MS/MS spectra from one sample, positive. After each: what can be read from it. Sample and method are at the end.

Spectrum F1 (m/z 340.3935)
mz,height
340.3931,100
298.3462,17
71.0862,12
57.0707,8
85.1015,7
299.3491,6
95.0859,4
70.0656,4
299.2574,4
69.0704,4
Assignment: Ion formula C23H50N+; adduct and structure open. tR 6.8 min.

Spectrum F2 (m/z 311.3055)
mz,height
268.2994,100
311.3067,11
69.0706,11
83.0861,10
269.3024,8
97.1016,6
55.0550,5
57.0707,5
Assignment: Ion formula C19H39N2O+; adduct and structure open. tR 6.7 min.

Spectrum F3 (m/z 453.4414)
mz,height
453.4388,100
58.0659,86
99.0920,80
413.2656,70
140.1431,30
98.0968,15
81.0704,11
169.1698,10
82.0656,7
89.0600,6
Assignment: Fragments with one fitting formula: 99.0920 C5H11N2+, 98.0968 C6H12N+, 89.0600 C4H9O2+, 82.0656 C5H8N+, 81.0704 C6H9+. No formula scored well. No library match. tR 6.6 min.

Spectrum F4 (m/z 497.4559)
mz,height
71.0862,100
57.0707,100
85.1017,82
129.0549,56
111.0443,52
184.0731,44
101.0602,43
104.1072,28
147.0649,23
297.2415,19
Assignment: Fragments with one fitting formula: 129.0549 C6H9O3+, 111.0443 C6H7O2+, 104.1072 C5H14NO+, 101.0602 C5H9O2+, 85.1017 C6H13+, 71.0862 C5H11+. No formula scored well. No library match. tR 6.6 min.

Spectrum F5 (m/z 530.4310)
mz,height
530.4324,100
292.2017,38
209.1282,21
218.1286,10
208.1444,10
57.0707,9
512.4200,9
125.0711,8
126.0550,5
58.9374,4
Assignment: Best ion formula, uncertain: C32H56N3O3+. This ion alone may not settle the call. tR 6.8 min.
Annotated peaks: 57.0707 C4H9+; 125.0711 C6H9N2O+; 126.0550 C6H8NO2+; 208.1444 C11H18N3O+; 209.1282 C11H17N2O2+; 218.1286 C12H16N3O+; 530.4324 precursor

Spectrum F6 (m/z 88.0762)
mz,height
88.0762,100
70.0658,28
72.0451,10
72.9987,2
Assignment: Likely formula C4H9NO ([M+H]+, ion C4H10NO+). tR 6.6 min.
Annotated peaks: 70.0658 C4H8N+; 72.0451 C3H6NO+; 88.0762 precursor

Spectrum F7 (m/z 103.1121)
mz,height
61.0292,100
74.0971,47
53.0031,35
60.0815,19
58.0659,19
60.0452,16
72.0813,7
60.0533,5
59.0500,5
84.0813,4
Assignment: Fragments with one fitting formula: 74.0971 C4H12N+, 72.0813 C4H10N+. No formula scored well. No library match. tR 6.6 min.

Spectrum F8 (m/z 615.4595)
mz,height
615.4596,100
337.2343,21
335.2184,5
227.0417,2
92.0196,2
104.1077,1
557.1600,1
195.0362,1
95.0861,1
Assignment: Best ion formula, uncertain: C36H64NaO6+. tR 6.7 min.

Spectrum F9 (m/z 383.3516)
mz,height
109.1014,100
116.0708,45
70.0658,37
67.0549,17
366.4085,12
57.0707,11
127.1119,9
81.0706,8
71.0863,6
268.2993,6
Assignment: Fragments with one fitting formula: 127.1119 C8H15O+, 116.0708 C5H10NO2+, 109.1014 C8H13+, 81.0706 C6H9+, 70.0658 C4H8N+. No formula scored well. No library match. tR 6.6 min.

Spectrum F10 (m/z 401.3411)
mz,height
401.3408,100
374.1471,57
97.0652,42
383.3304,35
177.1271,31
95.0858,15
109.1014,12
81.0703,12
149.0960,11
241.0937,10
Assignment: Likely formula C27H44O2 ([M+H]+, ion C27H45O2+). tR 6.8 min.
Annotated peaks: 81.0703 C6H9+; 95.0858 C7H11+; 97.0652 C6H9O+; 109.1014 C8H13+; 149.0960 C10H13O+; 177.1271 C12H17O+; 401.3408 precursor
Structure candidates for C27H44O2 [M+H]+, most likely first: 7-alpha-hydroxy-4-cholesten-3-one, CC(C)CCCC(C)C1CCC2C3C(O)CC4=CC(=O)CCC4(C)C3CCC12C 24%; CC(C)CCCC(C)C1CCC2C3CCC4=CC(=O)CC(O)C4(C)C3CCC12C 5%; cholesta-5,7-dien-3beta,4beta-diol, CC(C)CCCC(C)C1CCC2C3=CC=C4C(O)C(O)CCC4(C)C3CCC21C 5%; CC(C)CCCC(C)C1CCC2C3CCC4(O)C=CC(=O)CC4(C)C3CCC12C 4%; not listed 62%

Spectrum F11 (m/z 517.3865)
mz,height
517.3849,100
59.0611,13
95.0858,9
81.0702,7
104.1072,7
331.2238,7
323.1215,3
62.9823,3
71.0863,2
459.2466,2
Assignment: Fragments with one fitting formula: 104.1072 C5H14NO+, 95.0858 C7H11+, 81.0702 C6H9+. No formula scored well. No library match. tR 6.8 min.

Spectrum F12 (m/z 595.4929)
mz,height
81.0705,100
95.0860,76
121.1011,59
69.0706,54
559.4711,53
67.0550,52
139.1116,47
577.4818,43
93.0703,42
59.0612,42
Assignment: Likely formula C36H66O6 ([M+H]+, ion C36H67O6+). tR 6.8 min.
Annotated peaks: 67.0550 C5H7+; 69.0706 C5H9+; 81.0705 C6H9+; 93.0703 C7H9+; 95.0860 C7H11+; 121.1011 C9H13+; 139.1116 C9H15O+

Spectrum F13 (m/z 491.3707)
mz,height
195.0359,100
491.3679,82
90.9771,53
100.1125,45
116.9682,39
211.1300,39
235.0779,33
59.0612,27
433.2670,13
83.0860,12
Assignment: Fragments with one fitting formula: 100.1125 C6H14N+, 83.0860 C6H11+. No formula scored well. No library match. tR 6.8 min.

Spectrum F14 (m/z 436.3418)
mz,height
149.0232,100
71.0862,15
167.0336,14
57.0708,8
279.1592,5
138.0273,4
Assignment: Likely formula C26H42O4 ([M+NH4]+, ion C26H46NO4+). tR 6.6 min.
Annotated peaks: 57.0708 C4H9+; 71.0862 C5H11+; 149.0232 C8H5O3+; 167.0336 C8H7O4+; 279.1592 C16H23O4+
Structure candidates for C26H42O4 [M+NH4]+, most likely first: Dinonyl phthalate, CCCCCCCCCOC(=O)c1ccccc1C(=O)OCCCCCCCCC 11%; Octyl decyl phthalate, CCCCCCCCCCOC(=O)c1ccccc1C(=O)OCCCCCCCC 5%; 1-O-heptyl 2-O-undecyl benzene-1,2-dicarboxylate, CCCCCCCCCCCOC(=O)c1ccccc1C(=O)OCCCCCCC 4%; bis(2-ethylheptyl) benzene-1,2-dicarboxylate, CCCCCC(CC)COC(=O)c1ccccc1C(=O)OCC(CC)CCCCC 3%; not listed 77%

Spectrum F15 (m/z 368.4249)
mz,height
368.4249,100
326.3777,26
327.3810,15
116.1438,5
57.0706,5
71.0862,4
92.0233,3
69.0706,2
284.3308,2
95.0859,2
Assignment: Ion formula C25H54N+; adduct and structure open. tR 6.6 min.

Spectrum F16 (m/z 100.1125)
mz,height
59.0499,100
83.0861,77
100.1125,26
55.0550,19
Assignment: Ion formula C6H14N+; adduct and structure open. tR 6.6 min.

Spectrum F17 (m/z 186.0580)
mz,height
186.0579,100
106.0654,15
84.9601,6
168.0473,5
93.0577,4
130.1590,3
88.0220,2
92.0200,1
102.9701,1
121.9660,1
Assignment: Best ion formula, uncertain: C8H12NO2S+. This spectrum alone may not be enough to confirm it. tR 6.7 min.
Annotated peaks: 88.0220 C3H6NS+; 93.0577 C6H7N+•; 106.0654 C7H8N+; 168.0473 C8H10NOS+; 186.0579 precursor

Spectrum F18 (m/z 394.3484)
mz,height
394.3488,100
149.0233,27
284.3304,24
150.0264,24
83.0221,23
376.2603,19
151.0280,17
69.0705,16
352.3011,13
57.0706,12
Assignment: Fragments with one fitting formula: 149.0233 C8H5O3+, 69.0705 C5H9+. No formula scored well. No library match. tR 6.8 min.

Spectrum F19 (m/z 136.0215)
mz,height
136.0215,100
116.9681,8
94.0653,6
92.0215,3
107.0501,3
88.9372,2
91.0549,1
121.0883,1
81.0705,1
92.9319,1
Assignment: Best ion formula, uncertain: C7H6NS+. This spectrum alone may not be enough to confirm it. tR 6.7 min.

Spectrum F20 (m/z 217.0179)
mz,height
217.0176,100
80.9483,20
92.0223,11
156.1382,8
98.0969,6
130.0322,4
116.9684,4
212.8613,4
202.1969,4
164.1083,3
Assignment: Reads as inorganic or metal-containing ion. This scan alone may not settle the call. tR 6.7 min.

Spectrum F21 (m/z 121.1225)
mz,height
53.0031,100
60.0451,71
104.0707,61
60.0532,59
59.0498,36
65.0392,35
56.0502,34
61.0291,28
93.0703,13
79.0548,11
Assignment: No formula scored well. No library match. tR 6.8 min.

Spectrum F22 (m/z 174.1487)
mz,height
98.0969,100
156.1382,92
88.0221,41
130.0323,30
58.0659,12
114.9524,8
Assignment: Ion formula C9H20NO2+; adduct and structure open. tR 6.7 min.
Annotated peaks: 58.0659 C3H8N+; 98.0969 C6H12N+; 156.1382 C9H18NO+
Structure candidates for C9H21NO3 [M+H-H2O]+, most likely first: Triisopropanolamine, CC(O)CN(CC(C)O)CC(C)O 30%; not listed 70%

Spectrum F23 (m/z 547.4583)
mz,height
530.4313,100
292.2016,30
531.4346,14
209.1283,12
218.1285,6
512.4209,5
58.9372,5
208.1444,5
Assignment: Likely formula C32H55N3O3 ([M+NH4]+, ion C32H59N4O3+). tR 6.8 min.

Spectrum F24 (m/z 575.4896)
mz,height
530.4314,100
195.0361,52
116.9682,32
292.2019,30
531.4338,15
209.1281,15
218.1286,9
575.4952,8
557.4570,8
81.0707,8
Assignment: Best ion formula, uncertain: C34H63N4O3+. This spectrum alone may not be enough to confirm it. tR 6.7 min.
Annotated peaks: 81.0707 C6H9+; 209.1281 C11H17N2O2+; 218.1286 C12H16N3O+; 292.2019 C16H26N3O2+; 530.4314 C32H56N3O3+; 575.4952 precursor

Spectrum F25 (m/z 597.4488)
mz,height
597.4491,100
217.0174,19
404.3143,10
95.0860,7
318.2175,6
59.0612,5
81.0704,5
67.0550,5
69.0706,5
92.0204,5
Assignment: Ion formula C36H62NaO5+; adduct and structure open. This ion alone may not settle the call. tR 6.8 min.

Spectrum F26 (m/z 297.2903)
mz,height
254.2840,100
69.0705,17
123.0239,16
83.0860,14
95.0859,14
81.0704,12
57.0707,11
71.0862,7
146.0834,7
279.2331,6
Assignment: Tentatively [(Z)-heptadec-8-enyl]urea, CCCCCCCCC=CCCCCCCCNC(N)=O or a related isomer (C18H36N2O, [M+H]+). tR 6.6 min.
Annotated peaks: 57.0707 C4H9+; 69.0705 C5H9+; 71.0862 C5H11+; 81.0704 C6H9+; 83.0860 C6H11+; 95.0859 C7H11+; 254.2840 C17H36N+
Structure candidates for C18H36N2O [M+H]+, most likely first: [(Z)-heptadec-8-enyl]urea, CCCCCCCCC=CCCCCCCCNC(N)=O 52%; not listed 48%

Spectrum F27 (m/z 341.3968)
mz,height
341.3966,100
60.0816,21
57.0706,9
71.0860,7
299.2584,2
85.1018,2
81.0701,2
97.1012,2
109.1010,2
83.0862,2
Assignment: Best ion formula, uncertain: C23H50N+. What was isolated is the M+1 isotope of that ion. tR 6.7 min.

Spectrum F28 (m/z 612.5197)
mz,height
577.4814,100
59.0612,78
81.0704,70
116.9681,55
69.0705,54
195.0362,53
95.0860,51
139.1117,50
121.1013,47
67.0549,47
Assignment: Best ion formula, uncertain: C36H70NO6+. tR 6.8 min.
Annotated peaks: 67.0549 C5H7+; 69.0705 C5H9+; 81.0704 C6H9+; 95.0860 C7H11+; 121.1013 C9H13+; 139.1117 C9H15O+

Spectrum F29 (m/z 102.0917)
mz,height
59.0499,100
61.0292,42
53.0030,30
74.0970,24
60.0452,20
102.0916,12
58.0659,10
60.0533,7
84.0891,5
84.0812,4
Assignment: Best ion formula, uncertain: C5H12NO+. tR 6.8 min.
Annotated peaks: 58.0659 C3H8N+; 59.0499 C3H7O+; 60.0452 C2H6NO+; 74.0970 C4H12N+; 84.0812 C5H10N+; 102.0916 precursor

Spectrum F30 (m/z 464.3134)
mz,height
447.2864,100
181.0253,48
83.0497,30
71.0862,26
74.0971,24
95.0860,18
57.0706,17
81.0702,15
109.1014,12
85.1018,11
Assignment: Fragments with one fitting formula: 109.1014 C8H13+, 95.0860 C7H11+, 85.1018 C6H13+, 83.0497 C5H7O+, 81.0702 C6H9+, 74.0971 C4H12N+, 71.0862 C5H11+. No formula scored well. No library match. tR 6.7 min.

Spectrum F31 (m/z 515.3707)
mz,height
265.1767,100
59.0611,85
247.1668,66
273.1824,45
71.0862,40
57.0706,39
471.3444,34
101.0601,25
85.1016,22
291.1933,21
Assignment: Likely formula C30H52O5 ([M+Na]+, ion C30H52NaO5+). tR 6.8 min.
Annotated peaks: 57.0706 C4H9+; 71.0862 C5H11+; 85.1016 C6H13+; 101.0601 C5H9O2+; 247.1668 C14H24NaO2+; 273.1824 C16H26NaO2+; 291.1933 C16H28NaO3+; 471.3444 C28H48NaO4+

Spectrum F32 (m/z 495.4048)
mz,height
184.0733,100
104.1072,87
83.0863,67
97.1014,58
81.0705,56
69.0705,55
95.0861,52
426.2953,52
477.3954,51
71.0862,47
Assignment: Neutral losses: H2O to 477.3954. Fragments with one fitting formula: 104.1072 C5H14NO+, 97.1014 C7H13+, 95.0861 C7H11+, 81.0705 C6H9+, 71.0862 C5H11+, 69.0705 C5H9+. No formula scored well. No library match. tR 6.8 min.

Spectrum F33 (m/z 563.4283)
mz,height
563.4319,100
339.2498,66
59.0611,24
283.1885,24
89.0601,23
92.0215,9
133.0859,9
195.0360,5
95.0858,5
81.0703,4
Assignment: Fragments with one fitting formula: 133.0859 C6H13O3+, 95.0858 C7H11+, 89.0601 C4H9O2+, 81.0703 C6H9+. No formula scored well. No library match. tR 6.8 min.

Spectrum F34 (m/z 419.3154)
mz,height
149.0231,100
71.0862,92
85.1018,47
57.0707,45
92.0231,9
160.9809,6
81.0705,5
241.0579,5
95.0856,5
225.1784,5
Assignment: Likely formula C26H42O4 ([M+H]+, ion C26H43O4+). tR 6.6 min.
Annotated peaks: 57.0707 C4H9+; 71.0862 C5H11+; 81.0705 C6H9+; 85.1018 C6H13+; 95.0856 C7H11+; 149.0231 C8H5O3+
Structure candidates for C26H42O4 [M+H]+, most likely first: Diisononyl phthalate, CC(C)CCCCCCOC(=O)c1ccccc1C(=O)OCCCCCCC(C)C 30%; Bis(3,5,5-trimethylhexyl) phthalate, CC(CCOC(=O)c1ccccc1C(=O)OCCC(C)CC(C)(C)C)CC(C)(C)C 5%; bis(2,4-dimethylheptyl) benzene-1,2-dicarboxylate, CCCC(C)CC(C)COC(=O)c1ccccc1C(=O)OCC(C)CC(C)CCC 3%; not listed 62%

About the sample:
Source: Homo sapiens
Instrument: Q-Exactive MS
Study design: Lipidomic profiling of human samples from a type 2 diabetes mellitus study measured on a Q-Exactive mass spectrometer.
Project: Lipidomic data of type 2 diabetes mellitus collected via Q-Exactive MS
Keywords: metabolomics
Accession: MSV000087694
